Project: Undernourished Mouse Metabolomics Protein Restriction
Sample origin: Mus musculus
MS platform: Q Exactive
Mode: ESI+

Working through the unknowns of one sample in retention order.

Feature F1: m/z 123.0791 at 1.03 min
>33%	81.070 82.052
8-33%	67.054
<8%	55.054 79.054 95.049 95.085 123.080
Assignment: Fragments with one fitting formula: 81.070 C6H9+, 79.054 C6H7+, 67.054 C5H7+.

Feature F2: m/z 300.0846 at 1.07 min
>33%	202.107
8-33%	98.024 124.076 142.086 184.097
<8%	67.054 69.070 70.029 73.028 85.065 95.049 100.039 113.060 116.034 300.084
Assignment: Likely Phosphopantothenic acid, CC(C)(COP(=O)(O)O)C(O)C(=O)NCCC(=O)O (C9H18NO8P, [M+H]+). Likely class: Carboxylic acids and derivatives. Confidence 0.82.
Fragment ions: 70.029 C3H4NO+; 73.028 C3H5O2+; 95.049 C6H7O+; 98.024 C4H4NO2+; 100.039 C4H6NO2+; 116.034 C4H6NO3+ (piece *C(=O)NCCC(=O)O); 124.076 C7H10NO+; 142.086 C7H12NO2+; 202.107 C9H16NO4+ (piece *CC(C)(C)C(O)C(=O)NCCC(=O)O); 300.084 C9H19NO8P+ (precursor)
Chance of each structure for C9H18NO8P [M+H]+: Phosphopantothenic acid, CC(C)(COP(=O)(O)O)C(O)C(=O)NCCC(=O)O, p=0.82; none of these, p=0.18

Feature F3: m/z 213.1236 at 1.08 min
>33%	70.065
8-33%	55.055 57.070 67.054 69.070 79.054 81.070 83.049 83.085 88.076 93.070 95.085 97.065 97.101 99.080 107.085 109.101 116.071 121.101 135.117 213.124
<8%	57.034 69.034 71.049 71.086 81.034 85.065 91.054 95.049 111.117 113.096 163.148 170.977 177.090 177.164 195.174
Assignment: Ion C10H17N2O3+, likely [M+H]+ of C10H16N2O3; structure open. Confidence 0.77.
Fragment ions: 55.055 C4H7+; 57.034 C3H5O+; 57.070 C4H9+; 67.054 C5H7+; 69.034 C4H5O+; 69.070 C5H9+; 70.065 C4H8N+; 71.049 C4H7O+; 71.086 C5H11+; 79.054 C6H7+; 81.034 C5H5O+; 81.070 C6H9+; 83.049 C5H7O+; 83.085 C6H11+; 85.065 C5H9O+; 88.076 C4H10NO+; 91.054 C7H7+; 93.070 C7H9+; 95.049 C6H7O+; 95.085 C7H11+; 97.065 C6H9O+; 97.101 C7H13+; 99.080 C6H11O+; 107.085 C8H11+; 109.101 C8H13+; 111.117 C8H15+; 116.071 C5H10NO2+; 121.101 C9H13+; 213.124 C10H17N2O3+ (precursor)
Chance of each structure for C10H16N2O3 [M+H]+: Pro-Pro, O=C(O)C1CCCN1C(=O)C1CCCN1, p=0.12; none of these, p=0.88

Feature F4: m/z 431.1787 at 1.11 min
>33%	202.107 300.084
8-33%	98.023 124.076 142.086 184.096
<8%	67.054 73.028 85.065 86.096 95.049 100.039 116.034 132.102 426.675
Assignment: Fragments with one fitting formula: 142.086 C7H12NO2+, 124.076 C7H10NO+, 116.034 C4H6NO3+, 100.039 C4H6NO2+, 98.023 C4H4NO2+, 86.096 C5H12N+, 73.028 C3H5O2+. Candidate ion formulas, none certain: C20H28N2NaO7+ 0.48.

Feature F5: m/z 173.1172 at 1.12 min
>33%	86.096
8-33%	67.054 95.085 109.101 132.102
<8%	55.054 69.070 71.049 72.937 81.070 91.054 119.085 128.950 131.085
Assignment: Losses from the precursor: CH2O2 + H2O to 109.101. Fragments with one fitting formula: 132.102 C6H14NO2+, 109.101 C8H13+, 95.085 C7H11+, 67.054 C5H7+.

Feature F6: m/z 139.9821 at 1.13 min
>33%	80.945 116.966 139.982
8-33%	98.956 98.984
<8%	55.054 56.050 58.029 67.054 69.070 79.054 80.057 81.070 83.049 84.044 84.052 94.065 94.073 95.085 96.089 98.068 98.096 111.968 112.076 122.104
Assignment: Reads as inorganic or metal-containing ion. Confidence 0.80.

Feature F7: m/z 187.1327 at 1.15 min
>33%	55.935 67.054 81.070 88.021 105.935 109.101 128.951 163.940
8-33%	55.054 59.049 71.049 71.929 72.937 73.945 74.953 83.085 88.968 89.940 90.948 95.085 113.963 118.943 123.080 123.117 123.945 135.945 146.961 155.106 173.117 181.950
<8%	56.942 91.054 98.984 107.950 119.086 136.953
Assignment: Ion C10H19O3+, likely [M+H]+ of C10H18O3; structure open. Some main peaks are unassigned, so the spectrum may be mixed.

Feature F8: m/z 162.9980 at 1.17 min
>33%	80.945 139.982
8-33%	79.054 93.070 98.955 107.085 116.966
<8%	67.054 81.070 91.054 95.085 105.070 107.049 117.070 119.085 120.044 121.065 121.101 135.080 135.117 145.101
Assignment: Reads as inorganic or metal-containing ion. This scan alone may not settle the call. Confidence 0.78.

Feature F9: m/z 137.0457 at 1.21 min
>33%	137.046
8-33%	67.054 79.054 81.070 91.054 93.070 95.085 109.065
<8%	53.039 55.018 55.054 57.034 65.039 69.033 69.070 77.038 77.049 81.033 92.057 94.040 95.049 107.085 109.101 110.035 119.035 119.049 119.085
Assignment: Ion formula C5H5N4O+; adduct and structure open.

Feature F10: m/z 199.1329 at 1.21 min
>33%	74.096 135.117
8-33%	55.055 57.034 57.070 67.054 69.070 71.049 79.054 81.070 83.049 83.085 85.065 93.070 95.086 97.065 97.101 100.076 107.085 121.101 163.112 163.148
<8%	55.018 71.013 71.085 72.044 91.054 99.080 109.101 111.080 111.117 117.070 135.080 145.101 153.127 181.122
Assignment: Ion formula C11H19O3+; adduct and structure open. Confidence 0.99.
Fragment ions: 55.018 C3H3O+; 55.055 C4H7+; 57.034 C3H5O+; 57.070 C4H9+; 67.054 C5H7+; 69.070 C5H9+; 71.013 C3H3O2+; 71.049 C4H7O+; 71.085 C5H11+; 79.054 C6H7+; 81.070 C6H9+; 83.049 C5H7O+; 83.085 C6H11+; 85.065 C5H9O+; 91.054 C7H7+; 93.070 C7H9+; 95.086 C7H11+; 97.065 C6H9O+; 97.101 C7H13+; 107.085 C8H11+; 109.101 C8H13+; 111.080 C7H11O+; 121.101 C9H13+; 135.117 C10H15+; 153.127 C10H17O+; 163.112 C11H15O+; 181.122 C11H17O2+

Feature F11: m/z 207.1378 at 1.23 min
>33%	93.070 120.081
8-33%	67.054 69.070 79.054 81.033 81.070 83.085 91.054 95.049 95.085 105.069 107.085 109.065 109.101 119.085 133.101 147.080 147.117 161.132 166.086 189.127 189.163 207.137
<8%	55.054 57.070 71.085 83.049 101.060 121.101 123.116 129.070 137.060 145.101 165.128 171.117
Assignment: Losses from the precursor: H2O to 189.127, CH2O2 to 161.132, C2H4O2 to 147.117. Fragments with one fitting formula: 161.132 C12H17+, 147.117 C11H15+, 145.101 C11H13+, 133.101 C10H13+, 123.116 C9H15+, 121.101 C9H13+, 119.085 C9H11+, 109.101 C8H13+, 109.065 C7H9O+, 107.085 C8H11+, 105.069 C8H9+, 95.085 C7H11+, 95.049 C6H7O+, 93.070 C7H9+, 91.054 C7H7+, 83.085 C6H11+, 83.049 C5H7O+, 81.070 C6H9+, 81.033 C5H5O+, 79.054 C6H7+, 71.085 C5H11+, 69.070 C5H9+, 67.054 C5H7+, 57.070 C4H9+, 55.054 C4H7+. Possible markers: 91.054 (benzyl or tropylium).

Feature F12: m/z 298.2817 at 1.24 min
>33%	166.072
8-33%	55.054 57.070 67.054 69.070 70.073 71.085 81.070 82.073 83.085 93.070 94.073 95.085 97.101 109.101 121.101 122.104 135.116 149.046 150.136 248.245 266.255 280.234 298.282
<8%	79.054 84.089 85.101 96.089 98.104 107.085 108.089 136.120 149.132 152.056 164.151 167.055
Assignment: Losses from the precursor: CH4O to 266.255. Fragments with one fitting formula: 97.101 C7H13+, 95.085 C7H11+, 93.070 C7H9+, 85.101 C6H13+, 83.085 C6H11+, 81.070 C6H9+, 79.054 C6H7+, 71.085 C5H11+, 69.070 C5H9+, 67.054 C5H7+, 57.070 C4H9+, 55.054 C4H7+.

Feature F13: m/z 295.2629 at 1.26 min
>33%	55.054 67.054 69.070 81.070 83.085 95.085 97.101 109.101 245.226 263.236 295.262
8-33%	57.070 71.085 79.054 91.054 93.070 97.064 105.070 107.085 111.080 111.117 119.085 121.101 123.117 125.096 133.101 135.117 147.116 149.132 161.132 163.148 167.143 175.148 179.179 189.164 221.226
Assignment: Tentatively the lipid FA 18:1;O methyl ester (C19H36O3, [M+H-H2O]+). Confidence 0.66.
Fragment ions: 55.054 C4H7+; 57.070 C4H9+; 67.054 C5H7+; 69.070 C5H9+; 71.085 C5H11+; 79.054 C6H7+; 81.070 C6H9+; 83.085 C6H11+; 91.054 C7H7+; 93.070 C7H9+; 95.085 C7H11+; 97.064 C6H9O+; 97.101 C7H13+; 105.070 C8H9+; 107.085 C8H11+; 109.101 C8H13+; 111.080 C7H11O+; 111.117 C8H15+; 119.085 C9H11+; 121.101 C9H13+; 123.117 C9H15+; 125.096 C8H13O+; 133.101 C10H13+; 135.117 C10H15+; 147.116 C11H15+; 149.132 C11H17+; 161.132 C12H17+; 163.148 C12H19+; 167.143 C11H19O+; 179.179 C13H23+; 221.226 C16H29+; 245.226 C18H29+; 263.236 C18H31O+; 295.262 C19H35O2+ (precursor)

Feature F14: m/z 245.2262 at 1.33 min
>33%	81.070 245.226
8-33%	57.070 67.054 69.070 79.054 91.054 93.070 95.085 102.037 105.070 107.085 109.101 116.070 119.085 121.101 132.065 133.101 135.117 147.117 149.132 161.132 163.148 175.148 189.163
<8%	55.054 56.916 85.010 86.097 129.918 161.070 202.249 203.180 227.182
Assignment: Losses from the precursor: C3H6 to 203.180, C4H8 to 189.163. Fragments with one fitting formula: 163.148 C12H19+, 161.132 C12H17+, 149.132 C11H17+, 147.117 C11H15+, 135.117 C10H15+, 133.101 C10H13+, 121.101 C9H13+, 119.085 C9H11+, 109.101 C8H13+, 107.085 C8H11+, 105.070 C8H9+, 95.085 C7H11+, 93.070 C7H9+, 91.054 C7H7+, 81.070 C6H9+, 79.054 C6H7+, 69.070 C5H9+, 67.054 C5H7+, 57.070 C4H9+, 55.054 C4H7+. Possible markers: 91.054 (benzyl or tropylium).

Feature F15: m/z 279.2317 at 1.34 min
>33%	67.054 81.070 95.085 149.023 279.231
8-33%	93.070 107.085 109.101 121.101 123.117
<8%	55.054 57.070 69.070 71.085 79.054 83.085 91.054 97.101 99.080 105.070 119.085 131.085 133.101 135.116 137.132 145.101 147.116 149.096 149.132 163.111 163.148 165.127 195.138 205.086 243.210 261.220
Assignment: Ion formula C18H31O2+; adduct and structure open. Likely class: Fatty Acyls. Confidence 1.00.
Fragment ions: 55.054 C4H7+; 57.070 C4H9+; 67.054 C5H7+; 69.070 C5H9+; 71.085 C5H11+; 79.054 C6H7+; 81.070 C6H9+; 83.085 C6H11+; 93.070 C7H9+; 95.085 C7H11+; 99.080 C6H11O+; 107.085 C8H11+; 109.101 C8H13+; 121.101 C9H13+; 123.117 C9H15+; 135.116 C10H15+; 137.132 C10H17+; 147.116 C11H15+; 149.132 C11H17+; 243.210 C18H27+; 261.220 C18H29O+; 279.231 C18H31O2+ (precursor)
